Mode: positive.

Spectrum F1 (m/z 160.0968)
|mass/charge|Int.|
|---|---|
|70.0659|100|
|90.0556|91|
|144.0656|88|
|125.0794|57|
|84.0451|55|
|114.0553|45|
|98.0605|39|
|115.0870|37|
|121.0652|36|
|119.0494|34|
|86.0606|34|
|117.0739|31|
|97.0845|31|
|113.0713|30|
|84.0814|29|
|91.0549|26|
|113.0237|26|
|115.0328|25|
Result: Main product ions: 144.0656 C6H10NO3+, 114.0553 C5H8NO2+, 98.0605 C5H8NO+, 90.0556 C3H8NO2+, 84.0451 C4H6NO+, 70.0659 C4H8N+. Ion C7H14NO3+, likely [M+H]+ of C7H13NO3; structure open. Estimated probability 0.84. Eluted at 1.5 min.

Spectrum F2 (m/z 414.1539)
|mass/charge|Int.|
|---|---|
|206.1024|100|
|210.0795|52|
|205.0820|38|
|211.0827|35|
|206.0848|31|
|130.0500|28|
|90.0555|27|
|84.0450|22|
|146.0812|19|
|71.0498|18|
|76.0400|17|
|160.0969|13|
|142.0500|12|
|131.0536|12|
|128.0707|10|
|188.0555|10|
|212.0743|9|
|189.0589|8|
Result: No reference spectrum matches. No formula scored well. By mass alone: 146.0812 C6H12NO3+, 130.0500 C5H8NO3+, 90.0555 C3H8NO2+, 84.0450 C4H6NO+, 71.0498 C4H7O+. Commonly read as 84.0450 (glutamate or glutamine fragment), though other structures fit. Eluted at 1.5 min.

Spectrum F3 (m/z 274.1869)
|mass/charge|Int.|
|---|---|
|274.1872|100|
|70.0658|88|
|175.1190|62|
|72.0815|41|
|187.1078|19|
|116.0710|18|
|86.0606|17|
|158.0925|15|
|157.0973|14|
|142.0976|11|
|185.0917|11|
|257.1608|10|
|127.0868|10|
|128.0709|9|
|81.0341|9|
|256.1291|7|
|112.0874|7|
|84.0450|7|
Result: Main product ions: 187.1078 C8H15N2O3+, 175.1190 C6H15N4O2+, 72.0815 C4H10N+, 70.0658 C4H8N+. Ion C11H24N5O3+, likely [M+H]+ of C11H23N5O3; structure open. Estimated probability 0.89. Eluted at 1.5 min.

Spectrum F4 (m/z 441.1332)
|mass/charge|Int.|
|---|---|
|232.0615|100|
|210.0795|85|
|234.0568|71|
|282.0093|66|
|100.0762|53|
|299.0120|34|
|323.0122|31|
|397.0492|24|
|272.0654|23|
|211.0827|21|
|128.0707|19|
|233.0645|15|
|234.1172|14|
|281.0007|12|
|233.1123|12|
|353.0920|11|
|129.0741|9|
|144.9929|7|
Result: Tentative composition C14H30N2NaO8S2+. This scan alone may not settle the call. Estimated probability 0.83. Eluted at 1.5 min.

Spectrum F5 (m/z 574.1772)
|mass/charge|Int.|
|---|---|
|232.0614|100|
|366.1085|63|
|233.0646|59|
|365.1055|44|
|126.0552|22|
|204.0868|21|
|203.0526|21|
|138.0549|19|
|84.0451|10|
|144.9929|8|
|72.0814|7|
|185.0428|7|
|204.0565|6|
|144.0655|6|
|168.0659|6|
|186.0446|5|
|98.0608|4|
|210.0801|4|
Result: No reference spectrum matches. No formula scored well. By mass alone: 144.0655 C6H10NO3+, 138.0549 C7H8NO2+, 126.0552 C6H8NO2+, 84.0451 C4H6NO+, 72.0814 C4H10N+. Eluted at 1.5 min.

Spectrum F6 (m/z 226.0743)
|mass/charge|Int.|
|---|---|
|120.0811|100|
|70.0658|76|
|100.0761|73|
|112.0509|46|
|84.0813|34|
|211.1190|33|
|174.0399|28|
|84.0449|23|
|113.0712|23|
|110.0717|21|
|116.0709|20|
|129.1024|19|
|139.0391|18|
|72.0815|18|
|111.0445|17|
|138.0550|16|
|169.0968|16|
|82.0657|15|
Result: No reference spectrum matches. No formula scored well. By mass alone: 120.0811 C8H10N+, 112.0509 C4H6N3O+, 100.0761 C5H10NO+, 84.0813 C5H10N+, 84.0449 C4H6NO+. Commonly read as 120.0811 (phenylalanine immonium), 84.0813 (lysine or pipecolate immonium), 84.0449 (glutamate or glutamine fragment), though other structures fit. Eluted at 1.6 min.

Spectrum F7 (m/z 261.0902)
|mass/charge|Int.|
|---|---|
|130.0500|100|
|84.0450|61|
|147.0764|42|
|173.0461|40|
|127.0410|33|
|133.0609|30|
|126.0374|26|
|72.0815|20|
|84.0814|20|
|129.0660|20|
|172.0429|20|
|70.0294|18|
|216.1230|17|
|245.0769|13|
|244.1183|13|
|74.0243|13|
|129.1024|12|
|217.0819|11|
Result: Tentative composition C10H17N2O4S+. The call may need more than this one scan. Estimated probability 0.67. Eluted at 1.6 min.
Possible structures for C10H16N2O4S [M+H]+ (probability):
  0.24 PyroGlu-Met, CSCCC(NC(=O)C1CCC(=O)N1)C(=O)O
  0.76 other

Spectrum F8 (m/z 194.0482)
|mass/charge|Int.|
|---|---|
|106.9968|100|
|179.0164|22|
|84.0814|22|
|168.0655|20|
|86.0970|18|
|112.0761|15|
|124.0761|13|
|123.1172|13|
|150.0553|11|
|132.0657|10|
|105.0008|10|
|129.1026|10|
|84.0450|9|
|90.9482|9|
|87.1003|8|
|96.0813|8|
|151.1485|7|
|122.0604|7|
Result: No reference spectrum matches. No formula scored well. By mass alone: 132.0657 C5H10NO3+, 112.0761 C6H10NO+, 86.0970 C5H12N+, 84.0814 C5H10N+, 84.0450 C4H6NO+. Commonly read as 86.0970 (leucine or isoleucine immonium), 84.0814 (lysine or pipecolate immonium), though other structures fit. Eluted at 1.7 min.

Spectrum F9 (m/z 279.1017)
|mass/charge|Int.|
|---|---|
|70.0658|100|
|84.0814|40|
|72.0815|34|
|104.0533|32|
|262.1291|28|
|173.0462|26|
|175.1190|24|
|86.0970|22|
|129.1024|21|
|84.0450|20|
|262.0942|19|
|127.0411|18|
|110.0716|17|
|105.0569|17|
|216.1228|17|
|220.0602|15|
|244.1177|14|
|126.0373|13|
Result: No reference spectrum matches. No formula scored well. By mass alone: 129.1024 C6H13N2O+, 110.0716 C5H8N3+, 86.0970 C5H12N+, 84.0814 C5H10N+, 84.0450 C4H6NO+. Commonly read as 110.0716 (histidine immonium), 86.0970 (leucine or isoleucine immonium), 84.0814 (lysine or pipecolate immonium), though other structures fit. Eluted at 1.7 min.

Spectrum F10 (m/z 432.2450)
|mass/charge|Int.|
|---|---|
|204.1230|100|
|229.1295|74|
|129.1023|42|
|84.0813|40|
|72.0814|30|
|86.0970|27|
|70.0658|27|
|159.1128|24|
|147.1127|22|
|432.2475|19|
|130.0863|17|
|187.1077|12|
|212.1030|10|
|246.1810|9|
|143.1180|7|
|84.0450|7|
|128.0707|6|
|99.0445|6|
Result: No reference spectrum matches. Candidate ion formulas, none certain: C18H34N5O7+ 0.22. By mass alone: 129.1023 C6H13N2O+, 86.0970 C5H12N+, 84.0813 C5H10N+, 72.0814 C4H10N+, 70.0658 C4H8N+. Commonly read as 86.0970 (leucine or isoleucine immonium), 84.0813 (lysine or pipecolate immonium), 70.0658 (proline immonium), though other structures fit. Eluted at 1.7 min.

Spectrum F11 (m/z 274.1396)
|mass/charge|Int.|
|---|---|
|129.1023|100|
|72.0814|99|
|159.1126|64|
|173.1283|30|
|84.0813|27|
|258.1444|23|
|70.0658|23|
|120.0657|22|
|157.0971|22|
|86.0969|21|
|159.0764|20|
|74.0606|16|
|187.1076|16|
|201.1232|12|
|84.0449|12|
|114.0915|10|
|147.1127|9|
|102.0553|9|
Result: Ion C11H20N3O5+, likely [M+H]+ of C11H19N3O5; structure open. This scan alone may not settle the call. Estimated probability 0.82. Eluted at 1.7 min.
Possible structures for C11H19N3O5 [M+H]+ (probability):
  0.34 Thr-Pro-Gly, CC(O)C(N)C(=O)N1CCCC1C(=O)NCC(=O)O
  0.10 Thr-Gly-Pro, CC(O)C(N)C(=O)NCC(=O)N1CCCC1C(=O)O
  0.04 Pro-Gly-Thr, CC(O)C(NC(=O)CNC(=O)C1CCCN1)C(=O)O
  0.52 other

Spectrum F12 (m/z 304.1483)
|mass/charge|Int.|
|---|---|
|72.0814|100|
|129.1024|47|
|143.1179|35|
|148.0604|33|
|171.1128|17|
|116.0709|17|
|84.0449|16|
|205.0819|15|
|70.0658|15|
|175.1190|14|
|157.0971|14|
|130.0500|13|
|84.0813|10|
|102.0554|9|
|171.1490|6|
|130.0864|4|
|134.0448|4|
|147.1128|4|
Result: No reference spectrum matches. Candidate ion formulas, none certain: C16H22N3OS+ 0.08. By mass alone: 143.1179 C7H15N2O+, 129.1024 C6H13N2O+, 116.0709 C5H10NO2+, 84.0449 C4H6NO+, 72.0814 C4H10N+. Commonly read as 84.0449 (glutamate or glutamine fragment), though other structures fit. Eluted at 1.7 min.

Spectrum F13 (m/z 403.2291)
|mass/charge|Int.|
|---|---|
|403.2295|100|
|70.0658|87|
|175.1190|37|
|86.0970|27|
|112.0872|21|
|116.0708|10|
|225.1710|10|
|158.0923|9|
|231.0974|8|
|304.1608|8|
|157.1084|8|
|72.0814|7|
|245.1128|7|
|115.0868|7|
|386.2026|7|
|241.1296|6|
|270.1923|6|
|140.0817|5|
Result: Main product ions: 225.1710 C11H21N4O+, 175.1190 C6H15N4O2+, 116.0708 C5H10NO2+, 112.0872 C5H10N3+, 86.0970 C5H12N+, 70.0658 C4H8N+. Tentatively aspartylleucylarginine, CC(C)CC(NC(=O)C(N)CC(=O)O)C(=O)NC(CCCN=C(N)N)C(=O)O or a related isomer (C16H30N6O6, [M+H]+). Class: Polypeptides. Estimated probability 0.52. Eluted at 1.7 min.
Possible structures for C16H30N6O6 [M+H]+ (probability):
  0.29 aspartylleucylarginine, CC(C)CC(NC(=O)C(N)CC(=O)O)C(=O)NC(CCCN=C(N)N)C(=O)O
  0.10 Asp-Ile-Arg, CCC(C)C(NC(=O)C(N)CC(=O)O)C(=O)NC(CCCN=C(N)N)C(=O)O
  0.61 other

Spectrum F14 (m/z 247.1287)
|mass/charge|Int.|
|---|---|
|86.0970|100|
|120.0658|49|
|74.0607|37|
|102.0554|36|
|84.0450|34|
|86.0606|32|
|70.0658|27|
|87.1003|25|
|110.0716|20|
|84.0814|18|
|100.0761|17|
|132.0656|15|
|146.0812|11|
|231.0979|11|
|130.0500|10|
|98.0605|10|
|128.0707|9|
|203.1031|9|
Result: Peaks explained: 120.0658 C4H10NO3+, 86.0970 C5H12N+. Ion C10H19N2O5+, likely [M+H]+ of C10H18N2O5; structure open. Class: Carboxylic acids and derivatives. Estimated probability 0.82. Eluted at 1.8 min.

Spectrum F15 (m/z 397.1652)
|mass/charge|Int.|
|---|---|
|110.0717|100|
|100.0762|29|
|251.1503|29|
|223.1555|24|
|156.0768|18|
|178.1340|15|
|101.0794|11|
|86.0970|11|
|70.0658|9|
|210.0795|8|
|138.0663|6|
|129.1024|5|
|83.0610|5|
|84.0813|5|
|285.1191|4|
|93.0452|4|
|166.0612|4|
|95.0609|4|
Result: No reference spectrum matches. No formula scored well. By mass alone: 156.0768 C6H10N3O2+, 138.0663 C6H8N3O+, 110.0717 C5H8N3+, 100.0762 C5H10NO+, 86.0970 C5H12N+. Commonly read as 110.0717 (histidine immonium), though other structures fit. Eluted at 1.8 min.

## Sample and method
Species: Streptomyces clavuligerus
This injection: strain: ATCC 27064
Study: Streptomyces clavuligerus Lab
